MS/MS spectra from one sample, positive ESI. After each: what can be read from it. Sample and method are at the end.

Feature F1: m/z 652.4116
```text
87.0448  164 = C4H7O2+
89.0602  999 = C4H9O2+ from *CCOCCO
133.0856  178 = C6H13O3+ from *CCOCCOCCO
181.1535  42
```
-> Likely HO-PEG14-OH, OCCOCCOCCOCCOCCOCCOCCOCCOCCOCCOCCOCCOCCOCCO (C28H58O15, [M+NH4]+). Class: Organooxygen compounds. Confidence 0.84. Observed at 4.1 min.
Ranked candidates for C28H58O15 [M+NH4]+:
- HO-PEG14-OH, OCCOCCOCCOCCOCCOCCOCCOCCOCCOCCOCCOCCOCCOCCO, p=84%
- none of these, p=16%

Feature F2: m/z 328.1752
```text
67.0549  59 = C5H7+
93.0703  178 = C7H9+
111.0808  63 = C7H11O+
122.0602  263 = C7H8NO+
138.0914  49 = C8H12NO+
140.0706  76 = C7H10NO2+
150.0550  181 = C8H8NO2+
154.0862  41 = C8H12NO2+
168.0655  356 = C8H10NO3+
182.0812  999 = C9H12NO3+
200.0917  425 = C9H14NO4+
```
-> [M+H]+ of C16H25NO6; best candidate, uncertain: COC(=O)C1(C(O)C2C=CCCC2)NC(=O)C(CCO)C1(C)O. Class: Carboxylic acids and derivatives. Confidence 0.53. Observed at 3.8 min.
Ranked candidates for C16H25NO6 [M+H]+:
- COC(=O)C1(C(O)C2C=CCCC2)NC(=O)C(CCO)C1(C)O, p=53%
- none of these, p=47%

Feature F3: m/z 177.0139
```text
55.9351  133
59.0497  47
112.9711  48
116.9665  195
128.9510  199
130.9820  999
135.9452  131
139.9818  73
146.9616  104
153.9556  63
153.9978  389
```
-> Reads as inorganic or metal-containing ion. Confidence 0.80. Observed at 4.1 min.

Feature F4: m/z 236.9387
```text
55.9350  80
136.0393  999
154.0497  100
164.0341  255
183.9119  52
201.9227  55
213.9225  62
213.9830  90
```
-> Reads as inorganic or metal-containing ion. Confidence 0.80. Observed at 4.1 min.

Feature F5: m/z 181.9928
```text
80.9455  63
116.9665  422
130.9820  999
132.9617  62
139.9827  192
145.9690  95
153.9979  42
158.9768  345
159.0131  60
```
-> Reads as inorganic or metal-containing ion. Confidence 0.80. Observed at 4.0 min.

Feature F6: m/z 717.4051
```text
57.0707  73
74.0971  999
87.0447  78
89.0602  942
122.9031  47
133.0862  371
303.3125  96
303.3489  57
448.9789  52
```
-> Small ions: 133.0862 C6H13O3+, 89.0602 C4H9O2+, 87.0447 C4H7O2+. Often a marker: 133.0862 (polyethylene glycol unit), 89.0602 (polyethylene glycol unit); isomers are possible. No confident formula. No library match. Observed at 4.0 min.

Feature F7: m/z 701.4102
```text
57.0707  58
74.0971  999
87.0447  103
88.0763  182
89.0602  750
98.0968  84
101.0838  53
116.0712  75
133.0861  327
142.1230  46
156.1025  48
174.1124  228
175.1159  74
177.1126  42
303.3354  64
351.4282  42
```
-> Small ions: 174.1124 C8H16NO3+, 133.0861 C6H13O3+, 116.0712 C5H10NO2+, 98.0968 C6H12N+, 89.0602 C4H9O2+, 88.0763 C4H10NO+. Often a marker: 133.0861 (polyethylene glycol unit), 89.0602 (polyethylene glycol unit); isomers are possible. No confident formula. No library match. Observed at 3.8 min.

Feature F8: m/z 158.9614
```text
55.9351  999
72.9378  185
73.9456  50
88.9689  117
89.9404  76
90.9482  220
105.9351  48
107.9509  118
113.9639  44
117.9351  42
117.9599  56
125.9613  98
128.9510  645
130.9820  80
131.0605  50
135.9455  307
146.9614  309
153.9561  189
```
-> Reads as inorganic or metal-containing ion. Confidence 0.80. Observed at 3.8 min.

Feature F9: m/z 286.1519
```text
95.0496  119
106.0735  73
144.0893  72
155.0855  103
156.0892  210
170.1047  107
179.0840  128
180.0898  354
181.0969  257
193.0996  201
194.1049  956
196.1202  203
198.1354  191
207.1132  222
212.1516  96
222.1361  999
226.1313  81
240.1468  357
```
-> Neutral losses: CH2O2 to 240.1468, CH2O2 + H2O to 222.1361. Small ions: 95.0496 C6H7O+. No confident formula. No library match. Observed at 3.9 min.

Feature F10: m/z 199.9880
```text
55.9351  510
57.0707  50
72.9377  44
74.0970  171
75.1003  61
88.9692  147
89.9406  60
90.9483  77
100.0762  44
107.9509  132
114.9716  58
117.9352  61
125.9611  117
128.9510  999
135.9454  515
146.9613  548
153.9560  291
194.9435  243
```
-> Reads as inorganic or metal-containing ion. Confidence 0.80. Observed at 4.0 min.

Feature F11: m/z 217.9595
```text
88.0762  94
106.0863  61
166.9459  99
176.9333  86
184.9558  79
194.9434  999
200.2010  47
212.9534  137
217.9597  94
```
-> Reads as inorganic or metal-containing ion. Confidence 0.80. Observed at 4.0 min.

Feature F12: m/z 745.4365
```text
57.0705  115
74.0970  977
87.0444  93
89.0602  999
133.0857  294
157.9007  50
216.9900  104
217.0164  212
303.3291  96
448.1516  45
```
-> Small ions: 133.0857 C6H13O3+, 89.0602 C4H9O2+, 87.0444 C4H7O2+. Often a marker: 133.0857 (polyethylene glycol unit), 89.0602 (polyethylene glycol unit); isomers are possible. No confident formula. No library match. Observed at 4.0 min.

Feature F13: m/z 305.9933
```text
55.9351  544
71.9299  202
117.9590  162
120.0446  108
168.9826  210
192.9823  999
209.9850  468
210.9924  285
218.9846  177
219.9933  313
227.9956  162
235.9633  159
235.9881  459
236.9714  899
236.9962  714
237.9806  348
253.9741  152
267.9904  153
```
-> Reads as inorganic or metal-containing ion. Confidence 0.80. Observed at 4.2 min.

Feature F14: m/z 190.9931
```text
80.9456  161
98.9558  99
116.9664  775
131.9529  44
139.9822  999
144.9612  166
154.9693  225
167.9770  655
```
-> Reads as inorganic or metal-containing ion. Confidence 0.80. Observed at 4.0 min.

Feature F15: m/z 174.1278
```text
71.9866  21
105.9357  25
106.0659  28 = C7H8N+ loss of C5H8
118.0655  122 = C8H8N+ loss of C4H8
121.1261  21
131.0734  29
132.0810  352 = C9H10N+ loss of C3H6
144.0799  45
145.0885  82 = C10H11N+•
146.0604  32
146.0794  55
146.0951  24
148.9772  25
153.1107  22
158.0963  36 = C11H12N+ loss of CH4
159.1037  141 = C11H13N+•
174.1277  999 = C12H16N+ (precursor)
```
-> Likely 2,2,4-Trimethyl-1,2-dihydroquinoline, CC1=CC(C)(C)Nc2ccccc21 (C12H15N, [M+H]+). Class: Quinolines and derivatives. Confidence 0.88. Observed at 4.0 min.
Ranked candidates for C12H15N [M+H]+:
- 2,2,4-Trimethyl-1,2-dihydroquinoline, CC1=CC(C)(C)Nc2ccccc21, p=88%
- none of these, p=12%

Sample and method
Mass spectrometer: Q Exactive HF
Preparation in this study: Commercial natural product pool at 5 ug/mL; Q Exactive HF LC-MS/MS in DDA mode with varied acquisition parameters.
Sample metadata: method: DDA, NCE 40; material: commercial natural products pool; dose: 5 ug/mL
Project: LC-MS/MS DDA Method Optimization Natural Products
